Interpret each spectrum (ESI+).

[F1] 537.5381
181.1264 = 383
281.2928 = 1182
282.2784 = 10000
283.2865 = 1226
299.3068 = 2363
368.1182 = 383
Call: [M+H]+ of C34H68N2O2; a weak lead is N-[2-(hexadecanoylamino)ethyl]hexadecanamide, CCCCCCCCCCCCCCCC(=O)NCCNC(=O)CCCCCCCCCCCCCCC or something close to it. Class: Fatty Acyls. Eluted at 9.6 min.
Possible structures for C34H68N2O2 [M+H]+ (probability): N-[2-(hexadecanoylamino)ethyl]hexadecanamide, CCCCCCCCCCCCCCCC(=O)NCCNC(=O)CCCCCCCCCCCCCCC (68%); not listed (32%)
Assigned peaks: 299.3068: C18H39N2O+; 282.2784: C18H36NO+; 281.2928: C18H37N2+

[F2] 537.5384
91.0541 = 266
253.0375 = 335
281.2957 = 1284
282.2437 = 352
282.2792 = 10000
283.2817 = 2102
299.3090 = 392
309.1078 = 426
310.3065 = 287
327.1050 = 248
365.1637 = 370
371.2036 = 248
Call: [M+H]+ of C34H68N2O2; a weak lead is N-[2-(hexadecanoylamino)ethyl]hexadecanamide, CCCCCCCCCCCCCCCC(=O)NCCNC(=O)CCCCCCCCCCCCCCC or something close to it. Class: Fatty Acyls. Eluted at 10.2 min.
Possible structures for C34H68N2O2 [M+H]+ (probability): N-[2-(hexadecanoylamino)ethyl]hexadecanamide, CCCCCCCCCCCCCCCC(=O)NCCNC(=O)CCCCCCCCCCCCCCC (41%); not listed (59%)
Assigned peaks: 282.2792: C18H36NO+; 281.2957: C18H37N2+

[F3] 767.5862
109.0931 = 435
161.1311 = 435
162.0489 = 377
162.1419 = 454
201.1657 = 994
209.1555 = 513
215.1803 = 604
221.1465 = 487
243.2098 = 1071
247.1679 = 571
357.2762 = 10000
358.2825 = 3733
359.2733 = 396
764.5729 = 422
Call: [M+H]+ of C48H78O7; a weak lead is CC(CCC(=O)OC1CCC2(C)C(C1)CC(O)C1C2CCC2(C)C(C(C)CCC(=O)O)CCC12)C1CCC2C3CC(O)C4CC(O)CCC4(C)C3CCC12C or something close to it. This scan alone may not settle the call. Eluted at 9.5 min.
Assigned peaks: 357.2762: C24H37O2+; 247.1679: C16H23O2+; 243.2098: C18H27+; 215.1803: C16H23+; 209.1555: C13H21O2+; 201.1657: C15H21+; 161.1311: C12H17+

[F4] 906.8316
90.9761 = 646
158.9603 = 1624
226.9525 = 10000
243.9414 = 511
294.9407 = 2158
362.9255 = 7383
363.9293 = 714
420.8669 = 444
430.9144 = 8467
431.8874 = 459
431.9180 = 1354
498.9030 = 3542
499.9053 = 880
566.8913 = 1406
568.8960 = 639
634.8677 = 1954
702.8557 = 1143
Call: Reads as salt cluster ion (C13H13O26Na14+). Eluted at 13.2 min.

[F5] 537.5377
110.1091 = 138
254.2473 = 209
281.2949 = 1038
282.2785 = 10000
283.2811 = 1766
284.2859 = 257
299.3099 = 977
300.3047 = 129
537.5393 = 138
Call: [M+H]+ of C34H68N2O2; a weak lead is N-[2-(hexadecanoylamino)ethyl]hexadecanamide, CCCCCCCCCCCCCCCC(=O)NCCNC(=O)CCCCCCCCCCCCCCC or something close to it. Class: Fatty Acyls. Eluted at 9.7 min.
Possible structures for C34H68N2O2 [M+H]+ (probability): N-[2-(hexadecanoylamino)ethyl]hexadecanamide, CCCCCCCCCCCCCCCC(=O)NCCNC(=O)CCCCCCCCCCCCCCC (68%); not listed (32%)
Assigned peaks: 537.5393: precursor; 282.2785: C18H36NO+; 281.2949: C18H37N2+

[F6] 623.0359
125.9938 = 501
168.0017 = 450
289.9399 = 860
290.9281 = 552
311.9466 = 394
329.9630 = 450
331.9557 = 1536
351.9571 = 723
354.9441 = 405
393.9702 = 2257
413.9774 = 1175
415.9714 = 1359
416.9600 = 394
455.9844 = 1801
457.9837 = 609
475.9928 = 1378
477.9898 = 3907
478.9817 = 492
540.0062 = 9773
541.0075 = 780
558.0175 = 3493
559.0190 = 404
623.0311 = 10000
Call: Ranked ion formulas (unconfirmed): C22H23O17S2+ 0.09. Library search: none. Eluted at 9.0 min.

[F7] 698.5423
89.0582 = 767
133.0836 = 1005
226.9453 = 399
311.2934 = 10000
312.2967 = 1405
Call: [M+NH4]+ of C36H72O11; probably CCCCCCCCCCCCCCCCCC(=O)OCCOCCOCCOCCOCCOCCOCCOCCOCCO or a near isomer. Class: Fatty Acyls. Eluted at 9.3 min.
Possible structures for C36H72O11 [M+NH4]+ (probability): CCCCCCCCCCCCCCCCCC(=O)OCCOCCOCCOCCOCCOCCOCCOCCOCCO (74%); not listed (26%)
Assigned peaks: 311.2934: C20H39O2+; 89.0582: C4H9O2+

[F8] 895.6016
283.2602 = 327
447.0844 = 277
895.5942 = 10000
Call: [M+Na]+ of C44H88O16; a weak lead is CCCCCCCCCCCCCCCC(=O)OCCOCCOCCOCCOCCOCCOCCOCCOCCOCCOCCOCCOCCOCCO or something close to it. This scan alone may not settle the call. Eluted at 8.3 min.
Possible structures for C44H88O16 [M+Na]+ (probability): CCCCCCCCCCCCCCCC(=O)OCCOCCOCCOCCOCCOCCOCCOCCOCCOCCOCCOCCOCCOCCO (61%); not listed (39%)
Assigned peaks: 895.5942: precursor; 283.2602: C18H35O2+

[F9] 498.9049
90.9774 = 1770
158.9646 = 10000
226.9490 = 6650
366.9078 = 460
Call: Reads as inorganic or metal-containing ion. Eluted at 13.2 min.

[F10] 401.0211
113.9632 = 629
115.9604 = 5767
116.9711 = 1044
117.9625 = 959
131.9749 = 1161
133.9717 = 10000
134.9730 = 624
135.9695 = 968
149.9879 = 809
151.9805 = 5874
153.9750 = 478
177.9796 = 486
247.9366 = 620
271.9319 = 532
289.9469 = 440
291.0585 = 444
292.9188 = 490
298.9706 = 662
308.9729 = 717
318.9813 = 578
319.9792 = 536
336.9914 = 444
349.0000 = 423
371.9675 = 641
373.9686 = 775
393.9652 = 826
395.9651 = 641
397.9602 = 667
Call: Reads as inorganic or metal-containing ion. Eluted at 13.6 min.

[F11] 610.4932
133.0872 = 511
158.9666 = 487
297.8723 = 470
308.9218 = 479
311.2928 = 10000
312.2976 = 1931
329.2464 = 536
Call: [M+NH4]+ of C32H64O9; a weak lead is CCCCCCCCCCCCCCCCCC(=O)OCCOCCOCCOCCOCCOCCOCCO or something close to it. Class: Fatty Acyls. Eluted at 9.3 min.
Possible structures for C32H64O9 [M+NH4]+ (probability): CCCCCCCCCCCCCCCCCC(=O)OCCOCCOCCOCCOCCOCCOCCO (56%); not listed (44%)
Assigned peaks: 329.2464: C22H33O2+; 311.2928: C20H39O2+

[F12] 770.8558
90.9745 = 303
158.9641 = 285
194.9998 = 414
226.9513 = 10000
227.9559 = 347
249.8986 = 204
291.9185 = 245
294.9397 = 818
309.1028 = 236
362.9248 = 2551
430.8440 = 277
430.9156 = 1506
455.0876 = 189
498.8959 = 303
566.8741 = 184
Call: Reads as salt cluster ion (C11H7O18F6Na10+). This scan alone may not settle the call. Eluted at 13.2 min.

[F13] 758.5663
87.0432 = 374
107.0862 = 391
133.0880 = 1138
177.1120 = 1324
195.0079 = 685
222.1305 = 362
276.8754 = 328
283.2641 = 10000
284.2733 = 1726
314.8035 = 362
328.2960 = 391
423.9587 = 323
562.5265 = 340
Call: [M+NH4]+ of C38H76O13; a weak lead is CCCCCCCCCCCCCCCC(=O)OCCOCCOCCOCCOCCOCCOCCOCCOCCOCCOCCO or something close to it. Eluted at 8.5 min.
Possible structures for C38H76O13 [M+NH4]+ (probability): CCCCCCCCCCCCCCCC(=O)OCCOCCOCCOCCOCCOCCOCCOCCOCCOCCOCCO (70%); not listed (30%)
Assigned peaks: 283.2641: C18H35O2+; 177.1120: C8H17O4+

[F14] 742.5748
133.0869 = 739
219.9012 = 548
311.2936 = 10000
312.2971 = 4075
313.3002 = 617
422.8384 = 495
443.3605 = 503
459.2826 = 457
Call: [M+NH4]+ of C38H76O12; a weak lead is CCCCCCCCCCCCCCCCCC(=O)OCCOCCOCCOCCOCCOCCOCCOCCOCCOCCO or something close to it. Class: Fatty Acyls. Eluted at 9.2 min.
Possible structures for C38H76O12 [M+NH4]+ (probability): CCCCCCCCCCCCCCCCCC(=O)OCCOCCOCCOCCOCCOCCOCCOCCOCCOCCO (68%); not listed (32%)
Assigned peaks: 459.2826: C20H43O11+; 311.2936: C20H39O2+; 133.0869: C6H13O3+

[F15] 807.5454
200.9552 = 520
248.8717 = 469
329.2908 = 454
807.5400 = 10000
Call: Ion formula probably C40H80NaO14+. This ion alone may not settle the call. Eluted at 8.4 min.

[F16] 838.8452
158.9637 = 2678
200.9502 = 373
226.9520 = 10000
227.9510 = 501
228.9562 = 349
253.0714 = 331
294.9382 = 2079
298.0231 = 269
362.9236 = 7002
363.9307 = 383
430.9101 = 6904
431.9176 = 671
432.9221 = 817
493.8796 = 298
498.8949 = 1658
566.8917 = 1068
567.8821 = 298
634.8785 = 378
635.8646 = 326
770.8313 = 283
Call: Reads as salt cluster ion (C12H8O20F6Na11+). Eluted at 13.2 min.

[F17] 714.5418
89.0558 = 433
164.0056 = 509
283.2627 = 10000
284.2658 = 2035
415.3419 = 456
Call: Ion formula probably C36H76NO12+. This ion alone may not settle the call. Eluted at 8.5 min.
Assigned peaks: 283.2627: C18H35O2+

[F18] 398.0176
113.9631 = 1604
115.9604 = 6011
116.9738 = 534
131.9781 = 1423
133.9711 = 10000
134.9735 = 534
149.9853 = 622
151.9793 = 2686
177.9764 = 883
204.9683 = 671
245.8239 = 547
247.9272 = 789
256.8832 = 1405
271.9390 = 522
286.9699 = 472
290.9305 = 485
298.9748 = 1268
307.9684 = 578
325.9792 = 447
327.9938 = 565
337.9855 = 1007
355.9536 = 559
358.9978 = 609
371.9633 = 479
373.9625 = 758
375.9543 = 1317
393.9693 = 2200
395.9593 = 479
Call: Reads as inorganic or metal-containing ion. Eluted at 13.7 min.

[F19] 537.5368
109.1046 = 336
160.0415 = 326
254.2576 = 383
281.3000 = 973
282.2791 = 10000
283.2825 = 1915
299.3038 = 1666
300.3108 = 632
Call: [M+H]+ of C34H68N2O2; a weak lead is N-[2-(hexadecanoylamino)ethyl]hexadecanamide, CCCCCCCCCCCCCCCC(=O)NCCNC(=O)CCCCCCCCCCCCCCC or something close to it. Eluted at 9.6 min.
Possible structures for C34H68N2O2 [M+H]+ (probability): N-[2-(hexadecanoylamino)ethyl]hexadecanamide, CCCCCCCCCCCCCCCC(=O)NCCNC(=O)CCCCCCCCCCCCCCC (68%); not listed (32%)
Assigned peaks: 299.3038: C18H39N2O+; 282.2791: C18H36NO+

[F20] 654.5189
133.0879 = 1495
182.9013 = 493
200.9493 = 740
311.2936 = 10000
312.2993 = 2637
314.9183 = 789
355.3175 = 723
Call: [M+NH4]+ of C34H68O10; probably CCCCCCCCCCCCCCCCCC(=O)OCCOCCOCCOCCOCCOCCOCCOCCO or a near isomer. Class: Fatty Acyls. Eluted at 9.3 min.
Possible structures for C34H68O10 [M+NH4]+ (probability): CCCCCCCCCCCCCCCCCC(=O)OCCOCCOCCOCCOCCOCCOCCOCCO (72%); not listed (28%)
Assigned peaks: 355.3175: C22H43O3+; 311.2936: C20H39O2+

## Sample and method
Mass spectrometer: maXis
Treatment: Chenodeoxycholic acid
Setting: bioreactor
Time: 3 h
Study: Bile Acid Bioreactor Samples
Keywords: Bile Acids
